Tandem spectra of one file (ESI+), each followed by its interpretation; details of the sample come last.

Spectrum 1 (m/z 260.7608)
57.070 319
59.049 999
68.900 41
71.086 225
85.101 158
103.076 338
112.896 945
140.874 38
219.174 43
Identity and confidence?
No annotation. The spectrum may be mixed. Elutes at 4.0 min. Energy setting: 35.

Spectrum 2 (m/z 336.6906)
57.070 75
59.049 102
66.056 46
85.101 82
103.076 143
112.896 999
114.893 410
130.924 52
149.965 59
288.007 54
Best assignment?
Reads as inorganic or metal-containing ion. Estimated probability 0.80. Elutes at 4.0 min. Energy setting: 35.

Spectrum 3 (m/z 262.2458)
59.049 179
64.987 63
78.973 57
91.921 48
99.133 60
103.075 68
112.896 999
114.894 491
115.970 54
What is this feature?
Composition C15H33O3+; not identified further. What was isolated is the M+1 isotope of that ion. The spectrum may be mixed. Elutes at 4.0 min. Energy setting: 35.

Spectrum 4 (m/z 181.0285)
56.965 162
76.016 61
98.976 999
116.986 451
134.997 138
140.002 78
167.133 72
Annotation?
Reads as inorganic or metal-containing ion. Estimated probability 0.80. Elutes at 4.0 min. Energy setting: 35.

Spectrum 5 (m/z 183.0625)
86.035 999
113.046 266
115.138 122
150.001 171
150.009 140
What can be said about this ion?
Tentative composition C5H7N6O2+. Estimated probability 0.51. Elutes at 4.0 min. Energy setting: 35.

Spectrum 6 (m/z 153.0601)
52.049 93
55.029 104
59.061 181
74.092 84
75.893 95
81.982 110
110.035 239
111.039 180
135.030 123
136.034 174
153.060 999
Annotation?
Composition C5H6N5O+; not identified further. What was isolated is the M+1 isotope of that ion. Elutes at 4.0 min. Energy setting: 35.

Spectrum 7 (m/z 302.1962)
57.074 52
62.060 58 C2H8NO+
81.070 121 C6H9+
102.092 999 C5H12NO+
112.896 111
123.117 209 C9H15+
138.121 59
154.823 58
232.117 63
302.197 487 precursor
Best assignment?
Tentatively CC1(C)CC(OC(=O)CCC(=O)O)CC(C)(C)N1CCO (C15H27NO5, [M+H]+). Estimated probability 0.62. Elutes at 4.0 min. Energy setting: 35.
Candidates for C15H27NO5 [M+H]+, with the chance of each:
  CC1(C)CC(OC(=O)CCC(=O)O)CC(C)(C)N1CCO: 0.62
  CC1(C)CC(O)CC(C)(C)N1CCOC(=O)CCC(=O)O: 0.05
  CCON1C(C)(C)CC(OC(=O)CCC(=O)O)CC1(C)C: 0.04
  CC(O)N1C(C)(C)CC(OC(=O)CCC(=O)O)CC1(C)C: 0.03
  something else: 0.26

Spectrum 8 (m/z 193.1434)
59.050 999 C3H7O+
110.035 47
125.902 44
135.030 102
147.194 44
148.086 45
152.058 257
153.042 70
161.116 39
184.815 52
What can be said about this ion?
Ion C9H21O4+, likely [M+H]+ of C9H20O4; structure open. Estimated probability 0.82. Elutes at 4.0 min. Energy setting: 35.
Candidates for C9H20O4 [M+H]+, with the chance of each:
  2-[2-(2-hydroxypropoxy)propoxy]propan-1-ol, CC(O)COC(C)COC(C)CO: 0.09
  1-[2-(2-hydroxypropoxy)propoxy]propan-2-ol, CC(O)COCC(C)OCC(C)O: 0.04
  something else: 0.87

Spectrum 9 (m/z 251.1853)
51.960 52
57.034 186 C3H5O+
59.049 999 C3H7O+
62.975 45
113.149 58
117.091 70 C6H13O2+
168.059 47
176.067 47
181.068 52
What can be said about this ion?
[M+H]+ of C12H26O5; a weak lead is Tetrapropylene glycol, CC(O)COC(C)COC(C)COC(C)CO or something close to it. Estimated probability 0.51. Elutes at 4.0 min. Energy setting: 35.
Candidates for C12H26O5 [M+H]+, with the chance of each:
  Tetrapropylene glycol, CC(O)COC(C)COC(C)COC(C)CO: 0.38
  CC(O)COCC(C)OC(C)COCC(C)O: 0.07
  1-[2-[2-(2-hydroxypropoxy)propoxy]propoxy]propan-2-ol, CC(O)COCC(C)OCC(C)OCC(C)O: 0.06
  3-[3-[3-(3-hydroxypropoxy)propoxy]propoxy]propan-1-ol, OCCCOCCCOCCCOCCCO: 0.04
  something else: 0.45

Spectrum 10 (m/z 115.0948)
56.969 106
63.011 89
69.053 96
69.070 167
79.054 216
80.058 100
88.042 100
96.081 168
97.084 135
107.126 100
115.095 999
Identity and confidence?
Composition C6H12NO+; not identified further. What was isolated is the M+1 isotope of that ion. The spectrum may be mixed. Elutes at 4.0 min. Energy setting: 35.

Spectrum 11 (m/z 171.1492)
55.054 191 C4H7+
58.962 139
72.045 999 C3H6NO+ (loss of C6H13N)
74.062 114
83.086 199 C6H11+ (loss of C3H8N2O)
89.071 268 C3H9N2O+ (loss of C6H10)
93.902 133
101.114 119
112.896 348
112.969 132
171.150 674 precursor
What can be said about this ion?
Tentatively 3-Cyclohexyl-1,1-dimethylurea, CN(C)C(=O)NC1CCCCC1 (C9H18N2O, [M+H]+). Estimated probability 0.58. Elutes at 4.0 min. Energy setting: 35.
Candidates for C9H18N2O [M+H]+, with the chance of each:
  3-Cyclohexyl-1,1-dimethylurea, CN(C)C(=O)NC1CCCCC1: 0.58
  N,N,4,4,6-pentamethyl-5,6-dihydro-1,3-oxazin-2-amine, CC1CC(C)(C)N=C(N(C)C)O1: 0.05
  something else: 0.37

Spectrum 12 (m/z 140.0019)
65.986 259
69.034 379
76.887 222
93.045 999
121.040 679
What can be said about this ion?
No confident match or formula. Elutes at 4.0 min. Energy setting: 35.

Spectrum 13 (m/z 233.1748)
57.034 999 C3H5O+
59.049 411 C3H7O+
69.997 65
100.083 58
106.969 59
144.170 62
Best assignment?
Tentative composition C12H25O4+. Estimated probability 0.90. Elutes at 4.0 min. Energy setting: 35.
Candidates, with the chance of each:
  Tetrapropylene glycol, CC(O)COC(C)COC(C)COC(C)CO as [M+H-H2O]+: 0.07
  3-[3-(3-prop-2-enoxypropoxy)propoxy]propan-1-ol, C=CCOCCCOCCCOCCCO as [M+H]+: 0.06
  CC=COC(C)COCC(C)OCC(C)O as [M+H]+ (in silico): 0.03
  something else: 0.84

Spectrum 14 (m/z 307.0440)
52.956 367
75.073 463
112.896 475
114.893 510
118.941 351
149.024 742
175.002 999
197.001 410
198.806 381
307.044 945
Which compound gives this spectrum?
Composition C10H12KN4O5+; not identified further. This ion alone may not settle the call. Much of the strong signal is not assigned to this ion. Elutes at 4.1 min. Energy setting: 35.

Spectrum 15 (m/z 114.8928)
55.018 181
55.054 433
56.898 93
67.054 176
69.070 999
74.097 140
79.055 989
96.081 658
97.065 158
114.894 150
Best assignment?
Not annotated. Elutes at 4.1 min. Energy setting: 35.

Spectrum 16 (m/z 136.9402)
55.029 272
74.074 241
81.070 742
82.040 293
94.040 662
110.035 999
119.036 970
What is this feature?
Unknown. The spectrum may be mixed. Elutes at 4.1 min. Energy setting: 35.

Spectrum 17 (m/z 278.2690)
50.997 31
53.964 31
57.070 364 C4H9+
59.049 999 C3H7O+
71.086 265 C5H11+
83.072 31
85.102 212 C6H13+
86.109 35
103.076 684 C5H11O2+
121.086 140 C5H13O3+
149.024 67
219.057 58
Identity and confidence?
[M+NH4]+ of C15H32O3; a weak lead is 1-[2-(2-methoxyethoxy)ethoxy]decane, CCCCCCCCCCOCCOCCOC or something close to it. Estimated probability 0.52. Elutes at 4.1 min. Energy setting: 35.
Candidates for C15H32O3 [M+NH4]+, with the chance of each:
  1-[2-(2-methoxyethoxy)ethoxy]decane, CCCCCCCCCCOCCOCCOC: 0.52
  2-(1-decoxypropan-2-yloxy)ethanol, CCCCCCCCCCOCC(C)OCCO: 0.04
  something else: 0.44

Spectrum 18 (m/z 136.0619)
119.036 197 C5H3N4+ (loss of NH3)
122.898 66
136.062 999 precursor
Best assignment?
Composition C5H6N5+; not identified further. This scan alone may not settle the call. Estimated probability 0.98. Elutes at 4.1 min. Energy setting: 35.

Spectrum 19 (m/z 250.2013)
53.899 44
56.931 62
57.034 999 C3H5O+
59.050 397 C3H7O+
99.081 80 C6H11O+
115.076 88 C6H11O2+
147.159 59
157.123 93 C9H17O2+ (loss of C3H11NO2)
191.995 57
233.760 55
What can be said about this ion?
Tentative composition C12H28NO4+. Estimated probability 0.67. Elutes at 4.1 min. Energy setting: 35.
Candidates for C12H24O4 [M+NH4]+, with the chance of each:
  C=CCOCC(C)OCC(C)OCC(C)O: 0.31
  2-[2-(2-prop-2-enoxypropoxy)propoxy]propan-1-ol, C=CCOC(C)COC(C)COC(C)CO: 0.05
  something else: 0.64

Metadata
Source: Vibrio cholerae
Instrument: Thermo Fusion Orbitrap
Run details: material: bacterial cells; method: hilic pos; strain: N16961 background
Project: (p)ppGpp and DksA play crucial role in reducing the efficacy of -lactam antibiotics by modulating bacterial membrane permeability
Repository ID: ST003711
